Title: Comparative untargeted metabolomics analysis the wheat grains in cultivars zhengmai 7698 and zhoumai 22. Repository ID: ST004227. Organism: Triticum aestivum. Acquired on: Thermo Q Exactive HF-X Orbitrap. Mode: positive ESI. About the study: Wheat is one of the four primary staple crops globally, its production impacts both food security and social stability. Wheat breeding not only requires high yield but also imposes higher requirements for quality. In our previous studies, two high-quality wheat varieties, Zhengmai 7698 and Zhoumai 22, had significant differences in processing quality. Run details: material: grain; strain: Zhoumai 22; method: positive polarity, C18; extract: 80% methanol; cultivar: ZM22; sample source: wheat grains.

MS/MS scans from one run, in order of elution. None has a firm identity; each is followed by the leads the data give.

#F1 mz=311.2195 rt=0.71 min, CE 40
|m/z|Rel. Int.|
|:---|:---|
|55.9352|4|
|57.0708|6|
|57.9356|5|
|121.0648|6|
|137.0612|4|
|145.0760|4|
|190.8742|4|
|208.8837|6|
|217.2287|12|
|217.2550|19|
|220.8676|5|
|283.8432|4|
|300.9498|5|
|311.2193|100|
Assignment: Ion formula C16H32NaO4+; adduct and structure open. Another ion of the same compound would help confirm this.

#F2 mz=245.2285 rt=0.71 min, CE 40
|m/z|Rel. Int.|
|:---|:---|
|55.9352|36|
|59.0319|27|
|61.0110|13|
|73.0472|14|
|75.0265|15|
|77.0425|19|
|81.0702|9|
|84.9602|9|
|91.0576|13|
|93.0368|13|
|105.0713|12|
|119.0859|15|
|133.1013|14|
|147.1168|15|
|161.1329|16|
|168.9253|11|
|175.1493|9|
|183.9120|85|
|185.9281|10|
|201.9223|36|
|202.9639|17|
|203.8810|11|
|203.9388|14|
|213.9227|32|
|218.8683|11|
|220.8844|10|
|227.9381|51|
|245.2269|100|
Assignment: Fragments with one fitting formula: 161.1329 C12H17+, 133.1013 C10H13+, 119.0859 C9H11+, 81.0702 C6H9+. No confident formula. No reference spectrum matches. The spectrum may be mixed.

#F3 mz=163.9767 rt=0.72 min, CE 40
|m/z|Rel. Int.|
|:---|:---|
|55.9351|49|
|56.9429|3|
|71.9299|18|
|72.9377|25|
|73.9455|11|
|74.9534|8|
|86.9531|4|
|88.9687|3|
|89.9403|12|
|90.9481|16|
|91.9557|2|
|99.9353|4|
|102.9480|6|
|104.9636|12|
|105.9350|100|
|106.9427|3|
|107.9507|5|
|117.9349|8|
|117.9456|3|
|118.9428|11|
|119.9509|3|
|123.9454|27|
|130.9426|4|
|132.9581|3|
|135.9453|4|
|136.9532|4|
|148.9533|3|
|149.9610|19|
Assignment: Likely inorganic or metal-containing ion. Estimated probability 0.80.

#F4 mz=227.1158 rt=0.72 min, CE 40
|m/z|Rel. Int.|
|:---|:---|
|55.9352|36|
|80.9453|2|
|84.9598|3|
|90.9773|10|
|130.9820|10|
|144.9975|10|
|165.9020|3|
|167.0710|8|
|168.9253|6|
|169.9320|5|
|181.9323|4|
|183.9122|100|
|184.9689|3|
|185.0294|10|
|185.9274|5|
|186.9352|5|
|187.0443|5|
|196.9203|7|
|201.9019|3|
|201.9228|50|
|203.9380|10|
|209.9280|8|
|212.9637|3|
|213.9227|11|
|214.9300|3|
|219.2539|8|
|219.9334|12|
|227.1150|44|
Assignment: Ion formula C12H16N2NaO+; adduct and structure open. Another ion of the same compound would help confirm this. Some main peaks are unassigned, so the spectrum may be mixed. The spectrum may be mixed.

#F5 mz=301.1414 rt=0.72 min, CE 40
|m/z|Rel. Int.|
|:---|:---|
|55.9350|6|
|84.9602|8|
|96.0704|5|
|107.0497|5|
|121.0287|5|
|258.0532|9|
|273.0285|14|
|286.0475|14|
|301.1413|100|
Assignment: Ion formula probably C16H22NaO4+. Another ion of the same compound would help confirm this.

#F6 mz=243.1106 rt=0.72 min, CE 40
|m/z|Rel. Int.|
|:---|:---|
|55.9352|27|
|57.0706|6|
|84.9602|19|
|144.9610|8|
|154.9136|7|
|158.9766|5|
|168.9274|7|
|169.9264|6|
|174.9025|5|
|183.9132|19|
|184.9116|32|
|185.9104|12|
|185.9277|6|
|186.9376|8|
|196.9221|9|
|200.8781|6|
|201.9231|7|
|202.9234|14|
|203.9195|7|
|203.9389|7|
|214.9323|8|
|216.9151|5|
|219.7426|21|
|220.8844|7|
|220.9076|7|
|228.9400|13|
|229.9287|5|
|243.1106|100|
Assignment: Ion formula C12H16N2NaO2+; adduct and structure open. Another ion of the same compound would help confirm this. Some main peaks are unassigned, so the spectrum may be mixed.

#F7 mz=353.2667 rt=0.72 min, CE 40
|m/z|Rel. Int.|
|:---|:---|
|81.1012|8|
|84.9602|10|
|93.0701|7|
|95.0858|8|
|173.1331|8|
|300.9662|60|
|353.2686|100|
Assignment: Fragments with one fitting formula: 95.0858 C7H11+, 93.0701 C7H9+. No confident formula. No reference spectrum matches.

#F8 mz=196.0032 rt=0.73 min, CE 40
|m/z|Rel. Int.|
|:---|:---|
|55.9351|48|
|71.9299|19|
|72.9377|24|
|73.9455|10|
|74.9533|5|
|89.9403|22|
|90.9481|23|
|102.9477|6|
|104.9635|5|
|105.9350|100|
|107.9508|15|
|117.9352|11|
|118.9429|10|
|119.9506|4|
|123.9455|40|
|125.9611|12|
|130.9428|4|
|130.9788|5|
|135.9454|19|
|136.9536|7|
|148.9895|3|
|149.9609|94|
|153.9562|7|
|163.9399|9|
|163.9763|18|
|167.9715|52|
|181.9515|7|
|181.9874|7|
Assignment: Likely inorganic or metal-containing ion. Estimated probability 0.80.

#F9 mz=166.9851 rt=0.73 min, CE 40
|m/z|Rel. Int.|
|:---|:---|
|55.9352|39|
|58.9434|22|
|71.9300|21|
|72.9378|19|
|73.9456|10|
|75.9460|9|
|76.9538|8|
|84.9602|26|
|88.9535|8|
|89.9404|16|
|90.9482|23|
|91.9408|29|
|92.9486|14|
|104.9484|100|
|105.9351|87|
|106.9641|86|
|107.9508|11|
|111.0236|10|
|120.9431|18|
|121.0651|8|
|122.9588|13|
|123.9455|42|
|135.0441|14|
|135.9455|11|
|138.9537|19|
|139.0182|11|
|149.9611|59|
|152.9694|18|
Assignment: Likely inorganic or metal-containing ion. Estimated probability 0.80.

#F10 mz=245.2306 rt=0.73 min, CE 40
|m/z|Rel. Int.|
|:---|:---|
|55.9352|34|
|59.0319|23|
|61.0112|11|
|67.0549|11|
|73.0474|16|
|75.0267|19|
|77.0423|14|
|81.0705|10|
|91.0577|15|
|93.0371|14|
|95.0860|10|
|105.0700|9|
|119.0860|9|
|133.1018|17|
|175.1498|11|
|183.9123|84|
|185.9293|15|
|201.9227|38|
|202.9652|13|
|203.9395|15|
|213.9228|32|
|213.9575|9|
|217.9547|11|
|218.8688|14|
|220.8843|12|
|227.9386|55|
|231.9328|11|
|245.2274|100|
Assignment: No confident formula. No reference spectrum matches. The spectrum may be mixed.

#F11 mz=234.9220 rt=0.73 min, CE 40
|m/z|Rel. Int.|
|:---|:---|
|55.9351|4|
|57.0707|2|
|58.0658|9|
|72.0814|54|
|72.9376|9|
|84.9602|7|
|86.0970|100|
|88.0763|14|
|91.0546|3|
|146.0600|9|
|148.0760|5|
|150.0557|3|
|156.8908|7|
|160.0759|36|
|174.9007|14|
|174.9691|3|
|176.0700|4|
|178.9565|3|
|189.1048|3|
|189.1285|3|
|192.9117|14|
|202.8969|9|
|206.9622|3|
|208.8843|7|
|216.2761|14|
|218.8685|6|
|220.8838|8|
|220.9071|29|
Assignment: Likely inorganic or metal-containing ion. A better scan would help confirm this. Estimated probability 0.78. The spectrum may be mixed.

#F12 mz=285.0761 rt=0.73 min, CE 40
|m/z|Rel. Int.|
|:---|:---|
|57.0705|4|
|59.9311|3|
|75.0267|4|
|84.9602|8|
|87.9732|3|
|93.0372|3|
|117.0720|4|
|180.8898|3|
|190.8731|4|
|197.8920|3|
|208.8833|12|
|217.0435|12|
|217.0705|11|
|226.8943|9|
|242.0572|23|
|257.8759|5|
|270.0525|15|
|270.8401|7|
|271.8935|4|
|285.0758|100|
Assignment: Ion formula probably C16H13O5+. The spectrum may be mixed.

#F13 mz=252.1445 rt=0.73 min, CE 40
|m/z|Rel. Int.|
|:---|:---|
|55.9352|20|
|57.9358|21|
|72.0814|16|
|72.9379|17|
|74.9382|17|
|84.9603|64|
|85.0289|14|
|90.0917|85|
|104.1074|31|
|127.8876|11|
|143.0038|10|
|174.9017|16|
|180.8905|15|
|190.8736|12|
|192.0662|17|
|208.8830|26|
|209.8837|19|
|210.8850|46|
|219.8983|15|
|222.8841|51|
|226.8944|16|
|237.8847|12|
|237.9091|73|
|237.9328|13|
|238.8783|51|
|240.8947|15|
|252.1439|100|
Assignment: Losses from the precursor: C6H10O5 to 90.0917. Fragments with one fitting formula: 104.1074 C5H14NO+, 90.0917 C4H12NO+, 72.0814 C4H10N+. No confident formula. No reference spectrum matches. The spectrum may be mixed.

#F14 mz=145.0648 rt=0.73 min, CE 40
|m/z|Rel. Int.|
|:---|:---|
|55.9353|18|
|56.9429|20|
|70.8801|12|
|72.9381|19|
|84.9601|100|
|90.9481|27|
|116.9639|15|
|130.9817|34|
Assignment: Ion formula probably C10H9O+. Another ion of the same compound would help confirm this. Some main peaks are unassigned, so the spectrum may be mixed. The spectrum may be mixed.

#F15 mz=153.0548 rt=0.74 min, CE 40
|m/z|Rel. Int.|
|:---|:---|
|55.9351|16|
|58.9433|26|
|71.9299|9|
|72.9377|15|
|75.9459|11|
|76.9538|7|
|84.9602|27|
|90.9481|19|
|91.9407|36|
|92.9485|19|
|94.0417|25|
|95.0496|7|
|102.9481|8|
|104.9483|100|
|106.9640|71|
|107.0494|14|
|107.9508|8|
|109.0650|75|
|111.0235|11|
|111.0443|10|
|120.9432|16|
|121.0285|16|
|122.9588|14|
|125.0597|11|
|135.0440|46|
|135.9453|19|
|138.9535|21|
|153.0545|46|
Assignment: C8H9O3+; most likely C8H8O3 as [M+H]+. No structure assigned. Some main peaks are unassigned, so the spectrum may be mixed. The spectrum may be mixed.

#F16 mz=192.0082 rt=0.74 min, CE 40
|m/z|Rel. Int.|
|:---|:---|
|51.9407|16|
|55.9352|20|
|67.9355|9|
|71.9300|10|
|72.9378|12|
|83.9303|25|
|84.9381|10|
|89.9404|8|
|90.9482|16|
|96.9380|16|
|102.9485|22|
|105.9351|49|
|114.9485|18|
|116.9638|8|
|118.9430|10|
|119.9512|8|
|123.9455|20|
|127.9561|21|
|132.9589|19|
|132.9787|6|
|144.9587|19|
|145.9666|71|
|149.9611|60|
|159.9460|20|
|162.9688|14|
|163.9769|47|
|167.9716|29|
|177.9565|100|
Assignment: Likely inorganic or metal-containing ion. Estimated probability 0.80. The spectrum may be mixed.

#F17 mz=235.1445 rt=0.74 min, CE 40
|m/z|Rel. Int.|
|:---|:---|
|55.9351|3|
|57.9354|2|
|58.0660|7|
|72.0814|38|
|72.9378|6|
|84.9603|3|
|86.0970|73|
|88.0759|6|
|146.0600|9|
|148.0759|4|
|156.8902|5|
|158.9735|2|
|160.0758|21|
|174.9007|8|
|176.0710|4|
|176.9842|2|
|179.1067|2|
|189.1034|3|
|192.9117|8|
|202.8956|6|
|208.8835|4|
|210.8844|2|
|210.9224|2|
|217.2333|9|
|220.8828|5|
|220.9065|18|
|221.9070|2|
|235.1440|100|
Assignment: [M+H]+ of C13H18N2O2; a weak lead is CC(O)CNCCc1c[nH]c2ccc(O)cc12 or something close to it. The call may need more than this one scan. Estimated probability 0.54. The spectrum may be mixed.
Possible structures for C13H18N2O2 [M+H]+ (probability): CC(O)CNCCc1c[nH]c2ccc(O)cc12 (38%); CC(CO)NCCc1c[nH]c2ccc(O)cc12 (3%); none of these (59%)
Assigned peaks: 58.0660 C3H8N+; 72.0814 C4H10N+; 86.0970 C5H12N+; 88.0759 C4H10NO+; 146.0600 C9H8NO+; 148.0759 C9H10NO+; 160.0758 C10H10NO+; 176.0710 C10H10NO2+; 235.1440 precursor

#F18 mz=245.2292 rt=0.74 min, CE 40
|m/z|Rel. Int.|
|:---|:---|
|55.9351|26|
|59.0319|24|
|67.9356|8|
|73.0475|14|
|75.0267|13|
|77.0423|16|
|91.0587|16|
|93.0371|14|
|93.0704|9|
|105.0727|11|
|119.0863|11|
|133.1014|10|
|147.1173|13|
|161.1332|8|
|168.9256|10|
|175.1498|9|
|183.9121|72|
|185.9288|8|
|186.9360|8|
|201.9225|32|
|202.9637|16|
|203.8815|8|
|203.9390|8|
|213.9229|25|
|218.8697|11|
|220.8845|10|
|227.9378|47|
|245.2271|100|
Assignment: Fragments with one fitting formula: 119.0863 C9H11+. No confident formula. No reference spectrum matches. The spectrum may be mixed.

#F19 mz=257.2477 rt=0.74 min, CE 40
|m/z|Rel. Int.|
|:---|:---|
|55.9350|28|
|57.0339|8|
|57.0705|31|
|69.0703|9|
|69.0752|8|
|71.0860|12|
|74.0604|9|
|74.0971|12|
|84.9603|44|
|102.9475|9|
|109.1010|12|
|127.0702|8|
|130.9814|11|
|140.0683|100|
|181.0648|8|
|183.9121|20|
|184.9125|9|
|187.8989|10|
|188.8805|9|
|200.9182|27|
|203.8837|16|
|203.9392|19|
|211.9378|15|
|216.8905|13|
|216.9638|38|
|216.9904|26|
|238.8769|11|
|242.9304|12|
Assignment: Ion formula probably C16H33O2+. Some main peaks are unassigned, so the spectrum may be mixed. The spectrum may be mixed.
